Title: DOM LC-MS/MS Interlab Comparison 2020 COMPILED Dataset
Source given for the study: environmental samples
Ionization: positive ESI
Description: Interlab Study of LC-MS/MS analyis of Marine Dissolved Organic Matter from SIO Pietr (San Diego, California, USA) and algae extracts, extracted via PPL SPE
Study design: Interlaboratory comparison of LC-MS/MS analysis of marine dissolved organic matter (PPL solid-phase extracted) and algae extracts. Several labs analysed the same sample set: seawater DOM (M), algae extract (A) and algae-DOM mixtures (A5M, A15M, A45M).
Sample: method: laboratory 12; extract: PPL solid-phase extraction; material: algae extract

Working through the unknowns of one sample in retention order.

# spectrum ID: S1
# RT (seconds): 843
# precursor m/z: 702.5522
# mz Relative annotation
1 513.510 5
2 512.506 25 C32H66NO3+
3 495.499 18
4 494.495 100 C32H64NO2+
5 476.486 7 C32H62NO+
6 302.306 8 C18H40NO2+
7 284.296 39 C18H38NO+
8 266.285 23 C18H36N+
9 228.233 27 C14H30NO+
10 109.102 10 C8H13+
11 97.102 6 C7H13+
12 95.086 13 C7H11+
13 89.061 7
14 83.087 7 C6H11+
15 81.071 10 C6H9+
16 69.071 8 C5H9+
17 60.046 15 C2H6NO+
18 57.071 5 C4H9+
END
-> Ion C39H76NO9+, likely [M+H]+ of C39H75NO9; structure open. Class: Sphingolipids.

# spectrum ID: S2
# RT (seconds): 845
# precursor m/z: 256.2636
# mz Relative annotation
1 256.264 100 C16H34NO+ precursor
2 193.123 5
3 137.097 10
4 123.081 10
5 121.102 7
6 113.060 6
7 111.081 8 C7H11O+
8 111.045 16
9 109.102 7 C8H13+
10 109.066 6
11 107.086 5 C8H11+
12 102.092 6 C5H12NO+
13 97.066 8 C6H9O+
14 95.086 8 C7H11+
15 88.077 9 C4H10NO+
16 83.087 5 C6H11+
17 69.071 6 C5H9+
18 57.071 5 C4H9+
END
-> Ion C16H34NO+, likely [M+H]+ of C16H33NO; structure open.
Structure candidates for C16H33NO [M+H]+, most likely first: Palmitamide, CCCCCCCCCCCCCCCC(N)=O 16%; not listed 84%

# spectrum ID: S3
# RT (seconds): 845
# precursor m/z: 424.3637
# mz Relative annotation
1 239.150 63 C10H23O6+
2 137.097 9
3 133.087 62
4 123.118 15
5 123.081 23
6 121.102 13
7 113.060 10 C6H9O2+
8 111.081 10 C7H11O+
9 109.102 25 C8H13+
10 101.061 9 C5H9O2+
11 99.045 10 C5H7O2+
12 97.066 17 C6H9O+
13 95.086 23 C7H11+
14 89.061 100
15 83.087 12 C6H11+
16 81.071 11 C6H9+
17 69.071 19 C5H9+
18 57.071 11 C4H9+
END
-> [M+NH4]+ of C22H46O6; probably Laureth-5, CCCCCCCCCCCCOCCOCCOCCOCCOCCO or a near isomer. Class: Organooxygen compounds.
Structure candidates for C22H46O6 [M+NH4]+, most likely first: Laureth-5, CCCCCCCCCCCCOCCOCCOCCOCCOCCO 18%; CCCCCCCCCCC(C)OCCOCCOCCOCCOCCO 8%; CCCCCCCCCC(CC)OCCOCCOCCOCCOCCO 5%; not listed 69%

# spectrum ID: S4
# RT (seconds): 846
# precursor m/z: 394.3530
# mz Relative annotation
1 195.123 91 C8H19O5+
2 151.097 9 C6H15O4+
3 133.087 49
4 123.118 14
5 123.081 23
6 121.102 12
7 113.060 9 C6H9O2+
8 109.102 27 C8H13+
9 107.086 9 C8H11+
10 107.071 10 C4H11O3+
11 99.045 13 C5H7O2+
12 97.066 17 C6H9O+
13 95.086 20 C7H11+
14 89.061 100
15 83.087 13 C6H11+
16 81.071 10 C6H9+
17 69.071 17 C5H9+
18 57.071 12 C4H9+
END
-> Ion C21H48NO5+, likely [M+NH4]+ of C21H44O5; structure open. Class: Organooxygen compounds. A better scan would help confirm this.
Structure candidates for C21H44O5 [M+NH4]+, most likely first: 2-[2-[2-(2-tridecoxyethoxy)ethoxy]ethoxy]ethanol, CCCCCCCCCCCCCOCCOCCOCCOCCO 12%; 2-[2-[2-(2-tridecan-7-yloxyethoxy)ethoxy]ethoxy]ethanol, CCCCCCC(CCCCCC)OCCOCCOCCOCCO 6%; CCCCCCCCCCCC(C)OCCOCCOCCOCCO (in silico) 4%; not listed 78%

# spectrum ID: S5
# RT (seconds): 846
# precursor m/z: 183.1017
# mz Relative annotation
1 183.103 8 C10H15O3+ precursor
2 165.092 9 C10H13O2+ loss of H2O
3 141.984 24
4 139.988 9
5 137.097 21
6 125.096 9
7 125.060 9 C7H9O2+ loss of C3H6O
8 124.084 14
9 123.117 15
10 123.081 100
11 121.102 8
12 119.086 8 C9H11+ loss of CH2O2 + H2O
13 118.968 43
14 113.060 12 C6H9O2+ loss of C4H6O
15 109.102 12 C8H13+ loss of C2H2O3
16 107.086 8 C8H11+ loss of C2H4O3
17 95.086 35 C7H11+ loss of C3H4O3
18 81.071 9 C6H9+
END
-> Ion C10H15O3+, likely [M+H]+ of C10H14O3; structure open.

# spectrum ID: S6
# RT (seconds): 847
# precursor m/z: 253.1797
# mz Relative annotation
1 195.102 45 C11H15O3+ loss of C4H10
2 193.123 35 C12H17O2+ loss of C3H8O
3 177.128 49 C12H17O+ loss of C3H8O2
4 149.133 37 C11H17+
5 137.097 55
6 135.081 38 C9H11O+
7 125.097 40
8 123.081 100
9 121.102 54
10 119.086 44 C9H11+
11 113.060 56 C6H9O2+
12 111.081 42 C7H11O+
13 109.102 69 C8H13+
14 109.066 40 C7H9O+
15 107.086 65 C8H11+
16 95.086 56 C7H11+
17 83.087 42 C6H11+
18 69.071 38 C5H9+
END
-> Ion C15H25O3+, likely [M+H]+ of C15H24O3; structure open.

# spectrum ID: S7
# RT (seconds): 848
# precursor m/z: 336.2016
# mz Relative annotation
1 169.087 22 C9H13O3+
2 137.097 23
3 125.060 26 C7H9O2+
4 123.117 20
5 123.081 100
6 121.102 24
7 115.076 58 C6H11O2+
8 113.061 19 C6H9O2+
9 111.045 21 C6H7O2+
10 109.102 48 C8H13+
11 109.066 36 C7H9O+
12 101.061 58 C5H9O2+
13 99.045 33 C5H7O2+
14 97.066 71 C6H9O+
15 95.086 45 C7H11+
16 89.061 19 C4H9O2+
17 81.071 22 C6H9+
18 69.071 27 C5H9+
END
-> Ion C15H30NO7+, likely [M+NH4]+ of C15H26O7; structure open.

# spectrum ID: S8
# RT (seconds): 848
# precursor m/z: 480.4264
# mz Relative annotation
1 271.264 12
2 123.118 16
3 123.081 23
4 121.102 11
5 111.118 12 C8H15+
6 109.102 23 C8H13+
7 103.076 35 C5H11O2+
8 99.045 12 C5H7O2+
9 97.102 14 C7H13+
10 97.066 20 C6H9O+
11 95.086 24 C7H11+
12 87.081 14 C5H11O+
13 85.102 64 C6H13+
14 83.087 15 C6H11+
15 71.087 88 C5H11+
16 69.071 21 C5H9+
17 59.050 56 C3H7O+
18 57.071 100 C4H9+
END
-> Best ion formula, uncertain: C26H58NO6+.

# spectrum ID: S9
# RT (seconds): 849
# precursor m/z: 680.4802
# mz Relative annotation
1 664.458 9
2 663.455 30 C42H64O4P+ loss of NH3
3 608.398 12
4 607.393 48 C38H56O4P+ loss of C4H11N
5 552.333 10
6 551.330 50 C34H48O4P+
7 496.271 15
8 495.268 100 C30H40O4P+
9 440.207 7
10 439.204 56 C26H32O4P+
11 384.145 3
12 383.142 28 C22H24O4P+
13 327.079 7 C18H16O4P+
14 123.081 4
15 109.102 4
16 95.086 3
17 69.071 3
18 57.071 10 C4H9+
END
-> Likely Tris(2,4-di-tert-butylphenyl)phosphate, CC(C)(C)c1ccc(OP(=O)(Oc2ccc(C(C)(C)C)cc2C(C)(C)C)Oc2ccc(C(C)(C)C)cc2C(C)(C)C)c(C(C)(C)C)c1 (C42H63O4P, [M+NH4]+). Class: Organic phosphoric acids and derivatives.
Structure candidates for C42H63O4P [M+NH4]+, most likely first: Tris(2,4-di-tert-butylphenyl)phosphate, CC(C)(C)c1ccc(OP(=O)(Oc2ccc(C(C)(C)C)cc2C(C)(C)C)Oc2ccc(C(C)(C)C)cc2C(C)(C)C)c(C(C)(C)C)c1 86%; not listed 14%

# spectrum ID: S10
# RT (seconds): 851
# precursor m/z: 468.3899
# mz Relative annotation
1 283.176 47 C12H27O7+
2 177.113 21
3 133.087 57
4 123.117 14
5 123.081 17
6 121.102 8
7 109.102 32 C8H13+
8 99.045 8 C5H7O2+
9 97.102 9 C7H13+
10 97.066 13 C6H9O+
11 95.086 20 C7H11+
12 89.061 100
13 83.087 14 C6H11+
14 81.071 12 C6H9+
15 71.087 7 C5H11+
16 69.071 17 C5H9+
17 67.055 8 C5H7+
18 57.071 11 C4H9+
END
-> Ion C24H54NO7+, likely [M+NH4]+ of C24H50O7; structure open. Class: Organooxygen compounds. A better scan would help confirm this.
Structure candidates for C24H50O7 [M+NH4]+, most likely first: Hexaethylene glycol monododecyl ether, CCCCCCCCCCCCOCCOCCOCCOCCOCCOCCO 30%; CCCCCCCCCCC(C)OCCOCCOCCOCCOCCOCCO (in silico) 4%; not listed 66%

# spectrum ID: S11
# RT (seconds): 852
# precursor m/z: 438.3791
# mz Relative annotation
1 239.150 61 C10H23O6+
2 177.113 9
3 151.097 7 C6H15O4+
4 133.086 64
5 123.117 9
6 123.081 11
7 113.060 6 C6H9O2+
8 109.102 11 C8H13+
9 107.086 6 C8H11+
10 99.045 7 C5H7O2+
11 97.066 10 C6H9O+
12 95.087 12 C7H11+
13 89.061 100
14 83.087 8 C6H11+
15 81.071 6 C6H9+
16 71.087 5 C5H11+
17 69.071 10 C5H9+
18 57.071 6 C4H9+
END
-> Ion C23H52NO6+, likely [M+NH4]+ of C23H48O6; structure open. Class: Organooxygen compounds.
Structure candidates for C23H48O6 [M+NH4]+, most likely first: 2-[2-[2-[2-(2-tridecoxyethoxy)ethoxy]ethoxy]ethoxy]ethanol, CCCCCCCCCCCCCOCCOCCOCCOCCOCCO 13%; CCCCCCCCCCCC(C)OCCOCCOCCOCCOCCO (in silico) 8%; CCCCCCCC(CCCCC)OCCOCCOCCOCCOCCO 3%; not listed 76%

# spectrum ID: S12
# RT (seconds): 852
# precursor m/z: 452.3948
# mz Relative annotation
1 239.150 67 C10H23O6+
2 177.113 8
3 137.097 9
4 133.086 64
5 123.117 14
6 123.081 21
7 121.102 11
8 113.061 10 C6H9O2+
9 111.081 8 C7H11O+
10 109.102 27 C8H13+
11 99.045 11 C5H7O2+
12 97.066 17 C6H9O+
13 95.086 22 C7H11+
14 89.061 100
15 83.087 12 C6H11+
16 81.071 11 C6H9+
17 69.071 16 C5H9+
18 57.071 9 C4H9+
END
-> Best ion formula, uncertain: C24H54NO6+.
Structure candidates for C24H50O6 [M+NH4]+, most likely first: CCCCCCCCCCCCCCOCCOCCOCCOCCOCCO 38%; not listed 62%

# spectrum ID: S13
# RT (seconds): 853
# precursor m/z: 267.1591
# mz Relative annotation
1 267.160 13 C15H23O4+ precursor
2 209.118 25 C12H17O3+ loss of C3H6O
3 169.087 16 C9H13O3+ loss of C6H10O
4 163.112 13 C11H15O+
5 138.128 31
6 137.097 12
7 123.118 14
8 123.081 55
9 121.102 30
10 113.060 15 C6H9O2+
11 109.102 26 C8H13+
12 109.066 19 C7H9O+
13 107.086 13 C8H11+
14 98.985 100
15 97.066 13 C6H9O+
16 95.086 21 C7H11+
17 83.086 13 C6H11+
18 69.071 13 C5H9+
END
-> Ion formula C15H23O4+; adduct and structure open.

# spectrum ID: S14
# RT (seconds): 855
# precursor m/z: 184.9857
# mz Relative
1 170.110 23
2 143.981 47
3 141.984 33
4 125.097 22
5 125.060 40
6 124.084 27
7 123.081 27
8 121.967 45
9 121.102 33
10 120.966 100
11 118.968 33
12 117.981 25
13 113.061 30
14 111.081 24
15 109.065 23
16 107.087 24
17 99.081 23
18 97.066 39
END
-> Likely inorganic or metal-containing ion. A better scan would help confirm this.

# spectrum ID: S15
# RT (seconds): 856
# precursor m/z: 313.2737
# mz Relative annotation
1 313.275 100 C19H37O3+ precursor
2 181.084 17
3 123.117 20
4 123.081 20
5 121.102 15
6 109.102 53 C8H13+
7 109.066 14 C7H9O+
8 107.086 16 C8H11+
9 97.066 20 C6H9O+
10 95.086 49 C7H11+
11 85.102 32 C6H13+
12 83.087 33 C6H11+
13 81.071 35 C6H9+
14 71.087 53 C5H11+
15 69.071 23 C5H9+
16 67.055 18 C5H7+
17 57.071 72 C4H9+
18 57.035 26 C3H5O+
END
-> Probably MG 16:0, C19H38O4, as [M+H-H2O]+.

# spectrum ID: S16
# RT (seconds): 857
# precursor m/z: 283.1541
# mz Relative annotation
1 265.181 17
2 247.171 22
3 137.097 46
4 123.117 18
5 123.081 100
6 121.102 32
7 119.086 19 C9H11+
8 113.060 30 C6H9O2+
9 111.081 24 C7H11O+
10 111.045 21 C6H7O2+
11 109.102 54 C8H13+
12 109.066 30 C7H9O+
13 107.086 22 C8H11+
14 97.066 39 C6H9O+
15 95.086 48 C7H11+
16 83.086 27 C6H11+
17 81.071 21 C6H9+
18 69.071 35 C5H9+
END
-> Ion C15H23O5+, likely [M+H]+ of C15H22O5; structure open.
Structure candidates for C15H22O5 [M+H]+, most likely first: artemisinin, CC1CCC2C(C)C(=O)OC3OC4(C)CCC1C32OO4 17%; CC(C=CC1(O)C2(C)COC1(C)CC(O)C2)=CC(=O)O 9%; CC1CCC23OOC(C)(O2)C2OC3(C1)C(C)C(=O)C2C 5%; not listed 69%

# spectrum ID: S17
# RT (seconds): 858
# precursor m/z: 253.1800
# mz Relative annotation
1 253.180 49 C15H25O3+ precursor
2 195.102 46 C11H15O3+ loss of C4H10
3 177.128 45 C12H17O+ loss of C3H8O2
4 175.112 44 C12H15O+ loss of C3H10O2
5 149.133 44 C11H17+
6 137.097 64
7 125.097 47
8 123.081 100
9 121.102 64
10 119.086 56 C9H11+
11 113.061 71 C6H9O2+
12 111.081 44 C7H11O+
13 109.102 90 C8H13+
14 109.066 43 C7H9O+
15 107.086 73 C8H11+
16 95.086 54 C7H11+
17 83.087 43 C6H11+
18 69.071 47 C5H9+
END
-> Ion C15H25O3+, likely [M+H]+ of C15H24O3; structure open.

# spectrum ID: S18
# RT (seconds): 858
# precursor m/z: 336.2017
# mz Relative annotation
1 169.087 25 C9H13O3+
2 137.097 26
3 125.060 27 C7H9O2+
4 123.117 22
5 123.081 100
6 121.102 26
7 115.076 51 C6H11O2+
8 113.060 23 C6H9O2+
9 109.102 47 C8H13+
10 109.066 37 C7H9O+
11 101.061 65 C5H9O2+
12 99.045 37 C5H7O2+
13 97.066 75 C6H9O+
14 95.086 46 C7H11+
15 89.061 22 C4H9O2+
16 83.086 22 C6H11+
17 81.071 23 C6H9+
18 69.071 23 C5H9+
END
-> Ion C15H30NO7+, likely [M+NH4]+ of C15H26O7; structure open.

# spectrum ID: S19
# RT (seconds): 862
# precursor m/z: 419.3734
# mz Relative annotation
1 149.024 18
2 123.117 17
3 123.081 40
4 121.102 15
5 113.060 19 C6H9O2+
6 111.081 19 C7H11O+
7 109.102 27 C8H13+
8 109.066 17 C7H9O+
9 101.061 15 C5H9O2+
10 99.045 31 C5H7O2+
11 97.066 40 C6H9O+
12 95.086 25 C7H11+
13 85.102 70 C6H13+
14 83.087 16 C6H11+
15 71.087 100 C5H11+
16 69.071 21 C5H9+
17 59.050 51 C3H7O+
18 57.071 94 C4H9+
END
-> Best ion formula, uncertain: C24H51O5+.
Structure candidates for C24H50O5 [M+H]+, most likely first: CCCCCCCCCCCCOCC(C)OCC(C)OCC(C)OCC(C)O 29%; 2-[2-[2-(2-dodecoxypropoxy)propoxy]propoxy]propan-1-ol, CCCCCCCCCCCCOC(C)COC(C)COC(C)COC(C)CO 5%; not listed 66%

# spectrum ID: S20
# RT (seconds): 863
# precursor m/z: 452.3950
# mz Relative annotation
1 239.150 68 C10H23O6+
2 177.113 12
3 133.086 60
4 123.117 13
5 123.081 17
6 121.102 11
7 113.060 9 C6H9O2+
8 109.102 22 C8H13+
9 107.086 9 C8H11+
10 101.060 9 C5H9O2+
11 99.045 10 C5H7O2+
12 97.066 20 C6H9O+
13 95.086 19 C7H11+
14 89.061 100
15 83.086 10 C6H11+
16 81.071 10 C6H9+
17 69.071 15 C5H9+
18 57.071 10 C4H9+
END
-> Best ion formula, uncertain: C24H54NO6+.
Structure candidates for C24H50O6 [M+NH4]+, most likely first: CCCCCCCCCCCCCCOCCOCCOCCOCCOCCO 38%; not listed 62%

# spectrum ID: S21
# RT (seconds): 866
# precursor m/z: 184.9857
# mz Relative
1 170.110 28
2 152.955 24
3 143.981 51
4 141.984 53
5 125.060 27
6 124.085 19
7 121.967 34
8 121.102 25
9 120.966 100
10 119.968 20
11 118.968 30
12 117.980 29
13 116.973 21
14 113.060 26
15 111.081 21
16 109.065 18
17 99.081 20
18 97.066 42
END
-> Likely inorganic or metal-containing ion. A better scan would help confirm this.

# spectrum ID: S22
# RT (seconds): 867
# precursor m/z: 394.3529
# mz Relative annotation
1 195.124 98 C8H19O5+
2 177.113 10
3 137.097 10
4 133.087 55
5 123.118 13
6 123.081 27
7 121.102 10
8 113.061 10 C6H9O2+
9 109.102 26 C8H13+
10 107.071 11 C4H11O3+
11 99.045 11 C5H7O2+
12 97.066 17 C6H9O+
13 95.087 19 C7H11+
14 89.061 100
15 83.087 13 C6H11+
16 81.071 10 C6H9+
17 69.071 17 C5H9+
18 57.071 9 C4H9+
END
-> Best ion formula, uncertain: C21H48NO5+.
Structure candidates for C21H44O5 [M+NH4]+, most likely first: 2-[2-[2-(2-tridecoxyethoxy)ethoxy]ethoxy]ethanol, CCCCCCCCCCCCCOCCOCCOCCOCCO 38%; not listed 62%

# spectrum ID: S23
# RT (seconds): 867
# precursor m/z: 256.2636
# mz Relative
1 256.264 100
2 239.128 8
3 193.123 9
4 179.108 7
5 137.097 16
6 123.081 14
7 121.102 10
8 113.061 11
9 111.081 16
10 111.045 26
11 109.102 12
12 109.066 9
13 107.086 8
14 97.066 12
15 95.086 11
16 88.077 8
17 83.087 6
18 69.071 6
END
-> Ion C16H34NO+, likely [M+H]+ of C16H33NO; structure open.

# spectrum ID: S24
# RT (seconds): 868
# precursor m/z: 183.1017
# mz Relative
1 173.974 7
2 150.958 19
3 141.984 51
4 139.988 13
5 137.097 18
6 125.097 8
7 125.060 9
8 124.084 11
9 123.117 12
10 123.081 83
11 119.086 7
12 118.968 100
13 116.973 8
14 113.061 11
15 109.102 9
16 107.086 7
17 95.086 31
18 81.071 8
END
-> Ion formula C10H15O3+; adduct and structure open. Some main peaks are unassigned, so the spectrum may be mixed.

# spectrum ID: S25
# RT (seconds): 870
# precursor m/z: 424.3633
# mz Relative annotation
1 239.150 65 C10H23O6+
2 137.097 9
3 133.087 65
4 123.118 13
5 123.081 24
6 121.102 11
7 113.060 11 C6H9O2+
8 109.102 23 C8H13+
9 107.086 9 C8H11+
10 99.045 9 C5H7O2+
11 97.102 10 C7H13+
12 97.066 17 C6H9O+
13 95.087 18 C7H11+
14 89.061 100
15 83.087 10 C6H11+
16 81.071 10 C6H9+
17 69.071 15 C5H9+
18 57.071 9 C4H9+
END
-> Ion C22H50NO6+, likely [M+NH4]+ of C22H46O6; structure open.
Structure candidates for C22H46O6 [M+NH4]+, most likely first: Laureth-5, CCCCCCCCCCCCOCCOCCOCCOCCOCCO 30%; CCCCCCCC(CCCC)OCCOCCOCCOCCOCCO 8%; CCCCCCCCCCCCC(O)COCCOCCOCCOCCO 5%; CCCCC(C)CCCCCCOCCOCCOCCOCCOCCO 5%; CCCCCCC(C)CCCCOCCOCCOCCOCCOCCO 3%; not listed 49%
